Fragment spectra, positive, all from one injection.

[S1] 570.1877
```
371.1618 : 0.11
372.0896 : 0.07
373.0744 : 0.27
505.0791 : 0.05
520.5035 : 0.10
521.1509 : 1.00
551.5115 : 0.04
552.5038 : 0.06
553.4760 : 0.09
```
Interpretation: Ranked ion formulas (unconfirmed): C28H32N3O8S+ 0.10. Eluted at 33.6 min.

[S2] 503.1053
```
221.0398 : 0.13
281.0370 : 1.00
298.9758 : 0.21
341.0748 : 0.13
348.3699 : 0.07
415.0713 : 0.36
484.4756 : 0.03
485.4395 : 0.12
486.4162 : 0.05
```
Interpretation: Reads as siloxane background ion. A better scan would help confirm this. Eluted at 33.7 min.

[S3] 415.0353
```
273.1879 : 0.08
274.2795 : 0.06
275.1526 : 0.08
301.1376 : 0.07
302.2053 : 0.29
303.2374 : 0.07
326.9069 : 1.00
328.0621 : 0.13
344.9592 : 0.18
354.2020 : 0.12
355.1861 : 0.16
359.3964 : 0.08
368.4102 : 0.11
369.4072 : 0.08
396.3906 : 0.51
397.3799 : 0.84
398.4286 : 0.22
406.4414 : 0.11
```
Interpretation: Reads as inorganic or metal-containing ion. A better scan would help confirm this. Eluted at 34.0 min.

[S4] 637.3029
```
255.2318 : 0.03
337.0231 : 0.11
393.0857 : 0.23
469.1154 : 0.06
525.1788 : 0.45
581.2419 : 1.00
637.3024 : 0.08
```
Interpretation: Mass differences fit C4H8 to 581.2419. Ranked ion formulas (unconfirmed): C27H50NaO15+ 0.27. Eluted at 34.4 min.

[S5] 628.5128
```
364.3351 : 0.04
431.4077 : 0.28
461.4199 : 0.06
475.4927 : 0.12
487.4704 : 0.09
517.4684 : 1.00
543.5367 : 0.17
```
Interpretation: Reads as inorganic or metal-containing ion. A better scan would help confirm this. Eluted at 35.0 min.

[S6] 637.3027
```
337.0232 : 0.06 "C11H15O8P2+"
393.0856 : 0.15 "C15H23O8P2+"
469.1182 : 0.04
525.1785 : 0.36 "C25H35O8P2+"
581.2414 : 1.00 "C29H43O8P2+ loss of C4H8"
637.3027 : 0.12 "C33H51O8P2+ precursor"
```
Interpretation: [M+H]+ of C33H50O8P2; best candidate, uncertain: CC(C)(C)c1ccc(OP2(=O)OCC3(CO2)COP(=O)(Oc2ccc(C(C)(C)C)cc2C(C)(C)C)OC3)c(C(C)(C)C)c1. A better scan would help confirm this. Eluted at 35.7 min.
Candidates for C33H50O8P2 [M+H]+, with the chance of each: CC(C)(C)c1ccc(OP2(=O)OCC3(CO2)COP(=O)(Oc2ccc(C(C)(C)C)cc2C(C)(C)C)OC3)c(C(C)(C)C)c1, p=0.57; none of these, p=0.43

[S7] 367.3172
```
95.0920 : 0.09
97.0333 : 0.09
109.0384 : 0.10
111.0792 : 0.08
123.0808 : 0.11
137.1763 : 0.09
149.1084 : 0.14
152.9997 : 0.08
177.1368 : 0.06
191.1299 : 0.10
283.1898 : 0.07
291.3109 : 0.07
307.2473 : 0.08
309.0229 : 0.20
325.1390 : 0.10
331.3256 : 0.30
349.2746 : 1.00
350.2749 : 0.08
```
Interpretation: Best ion formula, uncertain: C21H44NaO3+. Another ion of the same compound would help confirm this. Much of the strong signal is not assigned to this ion. Eluted at 35.9 min.

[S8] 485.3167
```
373.1922 : 0.13 "C22H30O3P+"
429.2542 : 1.00 "C26H38O3P+ loss of C4H8"
485.3179 : 0.14 "C30H46O3P+ precursor"
```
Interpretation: Best ion formula, uncertain: C30H46O3P+. Likely class: Benzene and substituted derivatives. Eluted at 36.3 min.

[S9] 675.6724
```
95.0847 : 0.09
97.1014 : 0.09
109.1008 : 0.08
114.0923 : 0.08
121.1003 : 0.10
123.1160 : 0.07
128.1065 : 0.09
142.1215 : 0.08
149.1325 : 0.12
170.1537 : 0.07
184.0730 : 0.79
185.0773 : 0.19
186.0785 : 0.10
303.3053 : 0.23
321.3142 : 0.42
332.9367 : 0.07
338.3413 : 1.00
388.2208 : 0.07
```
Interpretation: The ion at 338.3413 would be the monomer if this is a proton-bound dimer. By mass alone: 170.1537 C10H20NO+, 149.1325 C11H17+, 123.1160 C9H15+, 121.1003 C9H13+, 109.1008 C8H13+, 97.1014 C7H13+, 95.0847 C7H11+. Eluted at 37.5 min.

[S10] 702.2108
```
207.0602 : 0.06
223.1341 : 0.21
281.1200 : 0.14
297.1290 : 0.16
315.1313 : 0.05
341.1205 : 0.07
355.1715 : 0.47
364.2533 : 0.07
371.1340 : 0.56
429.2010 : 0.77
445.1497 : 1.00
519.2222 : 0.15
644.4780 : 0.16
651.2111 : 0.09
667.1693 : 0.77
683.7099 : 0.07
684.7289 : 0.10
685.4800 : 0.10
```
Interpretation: Reads as siloxane background ion. A better scan would help confirm this. Eluted at 37.5 min.

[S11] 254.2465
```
95.0851 : 0.03 "C7H11+"
97.1007 : 0.05 "C7H13+"
100.0753 : 0.02 "C5H10NO+"
109.1009 : 0.04 "C8H13+"
114.0911 : 0.05 "C6H12NO+"
121.1009 : 0.03 "C9H13+"
123.1166 : 0.03 "C9H15+"
125.0957 : 0.02 "C8H13O+"
128.1068 : 0.04 "C7H14NO+"
135.1166 : 0.05 "C10H15+"
142.1225 : 0.03 "C8H16NO+"
149.1323 : 0.05
156.1380 : 0.03 "C9H18NO+ loss of C7H14"
163.1480 : 0.04
170.1538 : 0.02 "C10H20NO+ loss of C6H12"
219.2104 : 0.25 "C16H27+ loss of H2O + NH3"
237.2209 : 0.23 "C16H29O+ loss of NH3"
254.2474 : 1.00 "C16H32NO+ precursor"
```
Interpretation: Tentatively the lipid FA 16:1 amide (C16H31NO, [M+H]+). Eluted at 37.8 min.

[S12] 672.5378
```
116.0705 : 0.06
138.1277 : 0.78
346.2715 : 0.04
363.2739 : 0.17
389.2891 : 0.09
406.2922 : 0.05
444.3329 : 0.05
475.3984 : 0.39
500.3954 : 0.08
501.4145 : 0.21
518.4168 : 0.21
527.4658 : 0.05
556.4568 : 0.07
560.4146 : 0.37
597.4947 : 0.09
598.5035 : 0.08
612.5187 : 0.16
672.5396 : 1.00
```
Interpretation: Mass differences fit C2H4O2 to 612.5187. Ranked ion formulas (unconfirmed): C38H74NO8+ 0.82. The first would be C38H73NO8 as [M+H]+. Assuming C38H74NO8+: fragments: 612.5187 C36H70NO6+, 598.5035 C35H68NO6+, 560.4146 C30H58NO8+, 556.4568 C32H62NO6+, 527.4658 C32H63O5+, 501.4145 C29H57O6+, 500.3954 C28H54NO6+, 475.3984 C27H55O6+, 444.3329 C24H46NO6+, 389.2891 C21H41O6+, 363.2739 C19H39O6+, 138.1277 C9H16N+, 116.0705 C5H10NO2+. Eluted at 38.1 min.

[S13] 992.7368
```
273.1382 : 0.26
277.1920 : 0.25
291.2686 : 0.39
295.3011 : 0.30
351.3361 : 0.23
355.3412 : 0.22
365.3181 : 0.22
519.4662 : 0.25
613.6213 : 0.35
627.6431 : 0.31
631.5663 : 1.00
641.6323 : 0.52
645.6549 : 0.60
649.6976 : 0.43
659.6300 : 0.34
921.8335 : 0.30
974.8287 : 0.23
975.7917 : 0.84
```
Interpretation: Best ion formula, uncertain: C57H102NO12+. A better scan would help confirm this. Eluted at 38.3 min.

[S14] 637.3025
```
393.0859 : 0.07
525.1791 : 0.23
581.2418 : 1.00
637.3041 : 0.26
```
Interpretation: Mass differences fit C4H8 to 581.2418. Ranked ion formulas (unconfirmed): C29H49O15+ 0.62. The first would be C29H48O15 as [M+H]+. Assuming C29H49O15+: fragments: 581.2418 C25H41O15+, 525.1791 C21H33O15+, 393.0859 C11H21O15+. Eluted at 38.5 min.

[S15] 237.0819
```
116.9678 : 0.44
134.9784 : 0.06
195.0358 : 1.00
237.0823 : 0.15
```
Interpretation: Likely calcium adduct ion: CaC8H21O3S+. Eluted at 38.9 min.

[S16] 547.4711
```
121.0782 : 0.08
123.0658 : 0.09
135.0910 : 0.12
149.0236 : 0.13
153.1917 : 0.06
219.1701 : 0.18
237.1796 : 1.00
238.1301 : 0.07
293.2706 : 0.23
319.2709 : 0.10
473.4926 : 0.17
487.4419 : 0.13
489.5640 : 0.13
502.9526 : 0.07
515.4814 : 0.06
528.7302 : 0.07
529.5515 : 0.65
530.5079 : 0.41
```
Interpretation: Ion formula C35H63O4+; adduct and structure open. A better scan would help confirm this. Much of the strong signal is not assigned to this ion. Eluted at 38.9 min.

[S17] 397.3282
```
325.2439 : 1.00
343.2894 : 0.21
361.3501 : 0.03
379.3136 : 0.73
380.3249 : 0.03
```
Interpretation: Ion formula C24H45O4+; adduct and structure open. A better scan would help confirm this. Much of the strong signal is not assigned to this ion. Eluted at 39.1 min.

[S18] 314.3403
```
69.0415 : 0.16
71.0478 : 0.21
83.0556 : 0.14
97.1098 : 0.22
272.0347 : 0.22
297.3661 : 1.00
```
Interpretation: Best ion formula, uncertain: C20H44NO+. A better scan would help confirm this. Eluted at 39.9 min.

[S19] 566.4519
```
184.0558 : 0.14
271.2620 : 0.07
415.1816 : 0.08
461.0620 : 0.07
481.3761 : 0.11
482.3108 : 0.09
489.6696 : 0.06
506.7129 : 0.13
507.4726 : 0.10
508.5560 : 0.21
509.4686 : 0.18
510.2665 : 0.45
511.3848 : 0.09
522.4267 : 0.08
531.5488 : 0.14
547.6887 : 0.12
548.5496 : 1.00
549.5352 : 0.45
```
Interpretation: Ion formula C30H65NO6P+; adduct and structure open. A better scan would help confirm this. Much of the strong signal is not assigned to this ion. Eluted at 40.2 min.

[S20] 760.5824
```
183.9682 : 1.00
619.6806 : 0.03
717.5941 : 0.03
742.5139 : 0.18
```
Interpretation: Best ion formula, uncertain: C42H83NO8P+. A better scan would help confirm this. Much of the strong signal is not assigned to this ion. Eluted at 40.8 min.

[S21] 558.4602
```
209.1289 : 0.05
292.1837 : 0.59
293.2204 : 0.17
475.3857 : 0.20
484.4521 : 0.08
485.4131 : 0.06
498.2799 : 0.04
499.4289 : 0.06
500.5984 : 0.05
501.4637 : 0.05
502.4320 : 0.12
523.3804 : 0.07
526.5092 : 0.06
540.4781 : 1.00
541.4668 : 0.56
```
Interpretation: Ion formula C34H60N3O3+; adduct and structure open. A better scan would help confirm this. Eluted at 41.0 min.

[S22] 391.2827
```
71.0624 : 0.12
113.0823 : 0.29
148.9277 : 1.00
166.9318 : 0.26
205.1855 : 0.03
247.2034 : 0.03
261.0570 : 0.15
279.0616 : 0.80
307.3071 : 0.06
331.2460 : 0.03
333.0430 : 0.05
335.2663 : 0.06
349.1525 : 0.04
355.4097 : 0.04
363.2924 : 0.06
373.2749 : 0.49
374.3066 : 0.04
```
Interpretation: Best ion formula, uncertain: C24H39O4+. Much of the strong signal is not assigned to this ion. Eluted at 41.8 min.

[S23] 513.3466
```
401.2232 : 0.13 "C24H34O3P+"
457.2856 : 1.00 "C28H42O3P+ loss of C4H8"
513.3481 : 0.20 "C32H50O3P+ precursor"
```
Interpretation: Best ion formula, uncertain: C32H50O3P+. Eluted at 41.8 min.
Candidates for C32H49O3P [M+H]+, with the chance of each: CC(C)COp1oc2c(C(C)(C)C)cc(C(C)(C)C)cc2c2cc(C(C)(C)C)cc(C(C)(C)C)c2o1, p=0.12; CCCCOp1oc2c(C(C)(C)C)cc(C(C)(C)C)cc2c2cc(C(C)(C)C)cc(C(C)(C)C)c2o1 (in silico), p=0.08; CC(C)COp1oc2c(CC(C)C)cc(CC(C)C)cc2c2cc(CC(C)C)cc(CC(C)C)c2o1, p=0.04; none of these, p=0.76

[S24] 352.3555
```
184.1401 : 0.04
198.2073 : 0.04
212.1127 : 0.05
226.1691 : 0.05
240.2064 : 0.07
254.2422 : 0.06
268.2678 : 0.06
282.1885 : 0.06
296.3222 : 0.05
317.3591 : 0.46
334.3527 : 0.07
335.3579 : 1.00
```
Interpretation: Ion formula C23H46NO+; adduct and structure open. A better scan would help confirm this. Eluted at 41.9 min.

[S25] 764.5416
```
184.0248 : 0.51 "C7H6NO5+"
341.3702 : 0.07
375.3364 : 0.09
401.3162 : 0.42 "C23H46O3P+"
404.3990 : 0.10
435.4178 : 0.21 "C29H55O2+"
437.1991 : 0.15
579.6431 : 0.12
583.6675 : 0.08
623.5252 : 1.00 "C38H71O6+"
667.6097 : 0.09
704.7584 : 0.15
705.4132 : 0.07
706.4973 : 0.14
721.0042 : 0.08
734.7292 : 0.14
746.6016 : 0.74
747.5772 : 0.11
```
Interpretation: Tentatively the lipid PS 34:0 (C40H78NO10P, [M+H]+). A better scan would help confirm this. Eluted at 42.4 min.

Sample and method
Sample origin: Homo sapiens
Acquired on: LTQ Orbitrap Velos
Preparation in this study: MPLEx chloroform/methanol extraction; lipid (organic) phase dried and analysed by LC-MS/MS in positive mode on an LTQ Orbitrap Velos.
Method: lipidomics, positive mode
Treatment: MERS-CoV delta16 mutant infection
Material: Calu-3 2B4 cells
Time: 18 hours
Data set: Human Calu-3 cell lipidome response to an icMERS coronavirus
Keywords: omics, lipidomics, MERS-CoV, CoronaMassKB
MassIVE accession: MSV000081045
